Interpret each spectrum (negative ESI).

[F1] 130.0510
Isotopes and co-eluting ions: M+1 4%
strong (>30%): 58.0293 [C2H4NO- loss of C3H4O2] 88.0403 [C3H6NO2- loss of C2H2O] 130.0511 [C5H8NO3- (precursor)]
What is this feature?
Likely N-Acetyl-beta-alanine, CC(=O)NCCC(=O)O (C5H9NO3, [M-H]-). Class: Carboxylic acids and derivatives. (p = 0.79). RT = 793 s.
Chance of each structure for C5H9NO3 [M-H]-: N-Acetyl-beta-alanine, CC(=O)NCCC(=O)O (0.79) | not listed (0.21)

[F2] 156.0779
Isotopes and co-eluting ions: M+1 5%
strong (>30%): 114.0562 [C5H8NO2- loss of CH2N2] 156.0780 [C6H10N3O2- (precursor)]
weak (<5%): 69.0866 100.9995 112.0880 [C5H10N3- loss of CO2] 112.9226 153.9129
Best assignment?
C6H10N3O2-; most likely C6H11N3O2 as [M-H]-. No structure assigned. (p = 0.89). RT = 1345 s

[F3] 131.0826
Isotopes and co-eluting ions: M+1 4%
strong (>30%): 131.0827 [C5H11N2O2- (precursor)]
weak (<5%): 83.0612 [C4H7N2- loss of CH4O2] 87.0451 [C4H7O2- loss of CH4N2]
What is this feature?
Ion formula C5H11N2O2-; adduct and structure open. (p = 1.00). RT = 1346 s

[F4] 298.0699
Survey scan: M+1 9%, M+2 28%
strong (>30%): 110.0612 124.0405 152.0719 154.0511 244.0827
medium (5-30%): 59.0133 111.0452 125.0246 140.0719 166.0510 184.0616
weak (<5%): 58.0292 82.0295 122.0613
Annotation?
Small ions: 154.0511 C7H8NO3-, 152.0719 C8H10NO2-, 140.0719 C7H10NO2-, 125.0246 C6H5O3-, 124.0405 C6H6NO2-, 111.0452 C6H7O2-, 110.0612 C6H8NO-, 59.0133 C2H3O2-. Tentative formulas, best first: C10H17ClNO7- (97% of fragment height). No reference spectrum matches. RT = 814 s

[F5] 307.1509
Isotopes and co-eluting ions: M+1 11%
strong (>30%): 145.0984 [C6H13N2O2- (*NCCCCC(N)C(=O)O)]
weak (<5%): 101.0245 [C4H5O3-] 157.0984 187.1089 [C8H15N2O3- (*C(=O)CNCCCCC(N)C(=O)O)] 202.9496 217.1191
Which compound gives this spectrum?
Likely fructosyl-lysine, NC(CCCCNCC(=O)C(O)C(O)C(O)CO)C(=O)O (C12H24N2O7, [M-H]-). Class: Carboxylic acids and derivatives. (p = 0.85). RT = 1355 s.
Chance of each structure for C12H24N2O7 [M-H]-: fructosyl-lysine, NC(CCCCNCC(=O)C(O)C(O)C(O)CO)C(=O)O (0.85) | not listed (0.15)

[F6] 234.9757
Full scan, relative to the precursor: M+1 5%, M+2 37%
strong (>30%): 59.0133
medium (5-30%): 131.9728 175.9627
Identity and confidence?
Small ions: 59.0133 C2H3O2-. Tentative formulas, best first: C6H4ClN2O6- (93% of fragment height). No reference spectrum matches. RT = 1569 s

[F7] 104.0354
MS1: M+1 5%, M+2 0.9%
strong (>30%): 74.0244 [C2H4NO2- glycinate] 104.0354 [C3H6NO3- (precursor)]
medium (5-30%): 72.0088 [C2H2NO2- loss of CH4O]
Best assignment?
C3H7NO3, seen as [M-H]-; assigned to SERINE, NC(CO)C(=O)O. Class: Carboxylic acids and derivatives. (p = 0.91). RT = 1076 s.
Chance of each structure for C3H7NO3 [M-H]-: SERINE, NC(CO)C(=O)O (0.91) | not listed (0.09)

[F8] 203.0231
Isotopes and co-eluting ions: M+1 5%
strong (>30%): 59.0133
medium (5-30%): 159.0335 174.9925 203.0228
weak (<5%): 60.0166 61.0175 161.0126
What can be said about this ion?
Small ions: 59.0133 C2H3O2-. Tentative formulas, best first: C6H8N2O4P- (73% of fragment height); C4H11O7S- (56% of fragment height). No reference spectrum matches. RT = 1788 s

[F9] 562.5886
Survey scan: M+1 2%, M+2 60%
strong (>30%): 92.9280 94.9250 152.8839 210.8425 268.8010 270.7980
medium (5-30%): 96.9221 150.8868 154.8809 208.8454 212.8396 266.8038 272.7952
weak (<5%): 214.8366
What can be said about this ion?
Likely inorganic or metal-containing ion. (p = 0.80). RT = 900 s

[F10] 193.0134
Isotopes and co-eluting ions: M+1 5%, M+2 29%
strong (>30%): 78.9589 [CClO2-]
medium (5-30%): 59.0132 [C2H3O2-] 71.0133 157.0369 [C4H5N4O3- loss of HCl] 158.8451
Which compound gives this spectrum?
Tentative composition C4H6ClN4O3-. (p = 0.52). RT = 766 s.
Chance of each structure for C4H6N4O3 [M+Cl]-: Allantoin, NC(=O)NC1N=C(O)N=C1O (0.27) | not listed (0.73)

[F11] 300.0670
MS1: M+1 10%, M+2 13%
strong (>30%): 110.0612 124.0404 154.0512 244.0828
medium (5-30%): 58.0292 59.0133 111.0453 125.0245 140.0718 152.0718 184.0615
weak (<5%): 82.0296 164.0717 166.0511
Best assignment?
Small ions: 154.0512 C7H8NO3-, 152.0718 C8H10NO2-, 140.0718 C7H10NO2-, 125.0245 C6H5O3-, 124.0404 C6H6NO2-, 111.0453 C6H7O2-, 110.0612 C6H8NO-, 59.0133 C2H3O2-, 58.0292 C2H4NO-. No formula scored well. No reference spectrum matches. RT = 811 s

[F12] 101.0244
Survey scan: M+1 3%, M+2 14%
strong (>30%): 57.0340 [C3H5O- loss of CO2] 101.0244 [C4H5O3- (precursor)]
medium (5-30%): 66.9576 68.9977 [C3HO2- loss of CH4O] 77.0998 85.0037
Annotation?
C4H5O3-; most likely C4H6O3 as [M-H]-. No structure assigned. (p = 0.83). RT = 1993 s.
Chance of each structure for C4H6O3 [M-H]-: Acetoacetic acid, CC(=O)CC(=O)O (0.28) | Succinic acid semialdehyde, O=CCCC(=O)O (0.08) | 3-hydroxybut-3-enoic Acid, C=C(O)CC(=O)O (0.06) | not listed (0.58)

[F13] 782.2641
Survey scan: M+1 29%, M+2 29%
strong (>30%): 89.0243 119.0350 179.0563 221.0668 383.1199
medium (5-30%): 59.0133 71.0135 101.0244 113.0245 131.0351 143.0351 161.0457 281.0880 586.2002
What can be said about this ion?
Small ions: 161.0457 C6H9O5-, 143.0351 C6H7O4-, 131.0351 C5H7O4-, 119.0350 C4H7O4-, 113.0245 C5H5O3-, 101.0244 C4H5O3-, 89.0243 C3H5O3-, 71.0135 C3H3O2-, 59.0133 C2H3O2-. Often a marker: 89.0243 (lactate); isomers are possible. No formula scored well. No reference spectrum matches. RT = 1218 s

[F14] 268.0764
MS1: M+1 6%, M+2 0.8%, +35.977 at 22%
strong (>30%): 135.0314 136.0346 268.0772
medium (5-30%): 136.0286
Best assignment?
Tentative composition C10H11N4O5-. The selected precursor is its M+1 isotope peak. (p = 0.60). RT = 819 s

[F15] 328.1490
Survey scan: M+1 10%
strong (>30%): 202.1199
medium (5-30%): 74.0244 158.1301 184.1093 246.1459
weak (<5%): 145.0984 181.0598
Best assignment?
Small ions: 158.1301 C7H16N3O-, 74.0244 C2H4NO2-. No formula scored well. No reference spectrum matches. RT = 1213 s

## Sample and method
Organism or sample type: Mus musculus
Mass spectrometer: Thermo Exactive Plus Orbitrap
Study design: Mouse bone marrow-derived macrophages were stimulated with LPS, cystine starvation, or both to study a lytic cell death driven by innate immune signaling and metabolic disruption. Polar metabolites were profiled by untargeted HILIC LC-MS in positive and negative modes.
Treatment: cystine starvation
Genotype: wild type
Material: bone marrow-derived macrophages
Time: 9 h
Method: HILIC, negative mode
Dataset: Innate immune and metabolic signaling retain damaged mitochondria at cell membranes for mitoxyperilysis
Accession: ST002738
